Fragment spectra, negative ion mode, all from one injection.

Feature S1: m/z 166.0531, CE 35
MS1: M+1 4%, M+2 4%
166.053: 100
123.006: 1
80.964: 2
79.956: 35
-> Reads as inorganic or metal-containing ion. This scan alone may not settle the call. RT 6.3 min.

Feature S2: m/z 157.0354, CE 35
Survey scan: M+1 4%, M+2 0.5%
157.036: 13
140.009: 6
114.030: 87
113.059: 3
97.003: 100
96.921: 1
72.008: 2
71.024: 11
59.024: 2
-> Tentative composition C4H5N4O3-. This spectrum alone may not be enough to confirm it. RT 6.5 min.

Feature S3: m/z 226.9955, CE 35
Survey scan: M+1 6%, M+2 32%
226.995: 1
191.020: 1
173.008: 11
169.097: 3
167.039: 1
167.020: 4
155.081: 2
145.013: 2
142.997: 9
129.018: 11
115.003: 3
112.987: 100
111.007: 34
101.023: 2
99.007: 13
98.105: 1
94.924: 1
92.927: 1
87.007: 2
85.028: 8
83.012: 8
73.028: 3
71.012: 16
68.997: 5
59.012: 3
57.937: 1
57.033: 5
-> Tentative composition C6H8ClO7-. This scan alone may not settle the call. RT 6.5 min.

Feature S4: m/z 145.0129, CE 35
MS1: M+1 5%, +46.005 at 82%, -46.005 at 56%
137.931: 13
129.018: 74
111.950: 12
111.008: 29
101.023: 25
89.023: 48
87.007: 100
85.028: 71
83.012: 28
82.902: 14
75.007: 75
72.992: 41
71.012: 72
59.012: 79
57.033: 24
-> Losses from the precursor: CO2 to 101.023, C2H2O3 to 71.012, C3H2O3 to 59.012. Formula: undetermined. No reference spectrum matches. RT 6.5 min.

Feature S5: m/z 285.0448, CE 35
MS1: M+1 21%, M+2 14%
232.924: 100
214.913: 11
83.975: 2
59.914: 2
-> Reads as inorganic or metal-containing ion. RT 6.7 min.

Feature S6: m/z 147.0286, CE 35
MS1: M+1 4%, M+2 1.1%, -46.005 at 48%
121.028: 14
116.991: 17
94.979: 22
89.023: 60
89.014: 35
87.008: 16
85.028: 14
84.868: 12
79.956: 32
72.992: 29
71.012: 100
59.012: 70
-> Tentative composition C5H7O5-. RT 6.9 min.

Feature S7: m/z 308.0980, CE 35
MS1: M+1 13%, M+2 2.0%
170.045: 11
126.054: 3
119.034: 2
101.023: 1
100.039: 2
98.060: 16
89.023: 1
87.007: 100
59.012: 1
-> Ion formula C11H18NO9-; adduct and structure open. Another ion of the same compound would help confirm this. RT 6.9 min.

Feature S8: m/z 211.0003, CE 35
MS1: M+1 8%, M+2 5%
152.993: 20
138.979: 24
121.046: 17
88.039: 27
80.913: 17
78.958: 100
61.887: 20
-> Tentative composition C6H8ClO6-. Another ion of the same compound would help confirm this. Much of the strong signal is not assigned to this ion. RT 7.0 min.

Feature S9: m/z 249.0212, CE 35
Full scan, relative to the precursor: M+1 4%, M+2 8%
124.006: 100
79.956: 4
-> Tentative composition C4H13N2O6S2-. RT 7.4 min.

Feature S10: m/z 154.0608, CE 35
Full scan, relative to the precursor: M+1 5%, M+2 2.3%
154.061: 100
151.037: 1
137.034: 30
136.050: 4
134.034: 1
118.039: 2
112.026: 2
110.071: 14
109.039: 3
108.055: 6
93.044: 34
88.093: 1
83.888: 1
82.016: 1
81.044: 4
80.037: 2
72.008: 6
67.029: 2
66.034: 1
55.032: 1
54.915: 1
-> Losses from the precursor: NH3 to 137.034, H2O to 136.050, CO2 to 110.071, CH2O2 to 108.055. Formula: undetermined. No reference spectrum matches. RT 7.6 min.

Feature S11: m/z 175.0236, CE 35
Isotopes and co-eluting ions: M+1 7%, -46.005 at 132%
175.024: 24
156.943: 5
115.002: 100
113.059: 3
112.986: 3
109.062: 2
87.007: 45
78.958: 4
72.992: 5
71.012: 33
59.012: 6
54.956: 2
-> Tentative composition C6H7O6-. This spectrum alone may not be enough to confirm it. RT 7.7 min.

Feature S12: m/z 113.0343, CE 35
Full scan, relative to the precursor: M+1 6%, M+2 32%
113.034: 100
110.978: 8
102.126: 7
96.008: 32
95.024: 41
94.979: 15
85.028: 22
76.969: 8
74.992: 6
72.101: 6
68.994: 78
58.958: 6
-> Losses from the precursor: NH3 to 96.008, H2O to 95.024. Formula: undetermined. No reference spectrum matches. RT 7.7 min.

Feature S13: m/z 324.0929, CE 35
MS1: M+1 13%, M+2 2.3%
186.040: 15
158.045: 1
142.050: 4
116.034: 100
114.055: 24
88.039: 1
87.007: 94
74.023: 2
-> [M-H]- of C11H19NO10; best candidate, uncertain: N-Glycolylneuraminic acid, O=C(CO)NC1C(O)CC(O)(C(=O)O)OC1C(O)C(O)CO. RT 7.7 min.

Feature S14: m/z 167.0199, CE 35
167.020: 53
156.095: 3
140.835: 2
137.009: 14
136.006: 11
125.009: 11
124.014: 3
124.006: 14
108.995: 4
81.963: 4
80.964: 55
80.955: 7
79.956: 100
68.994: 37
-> Formula: undetermined. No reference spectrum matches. The spectrum may be mixed. RT 7.8 min.

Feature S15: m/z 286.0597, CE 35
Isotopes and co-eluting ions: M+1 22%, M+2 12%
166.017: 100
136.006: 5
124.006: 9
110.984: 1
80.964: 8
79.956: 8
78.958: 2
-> C8H16NO8S-; most likely C8H17NO8S as [M-H]-. No structure assigned. RT 8.0 min.

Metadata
Sample origin: Mus musculus
MS platform: Thermo Q Exactive Orbitrap
Preparation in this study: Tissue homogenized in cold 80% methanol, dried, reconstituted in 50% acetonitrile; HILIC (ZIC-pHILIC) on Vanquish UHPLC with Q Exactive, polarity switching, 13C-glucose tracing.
Genotype: wild type
Method: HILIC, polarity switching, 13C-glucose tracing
Material: placenta
Sample: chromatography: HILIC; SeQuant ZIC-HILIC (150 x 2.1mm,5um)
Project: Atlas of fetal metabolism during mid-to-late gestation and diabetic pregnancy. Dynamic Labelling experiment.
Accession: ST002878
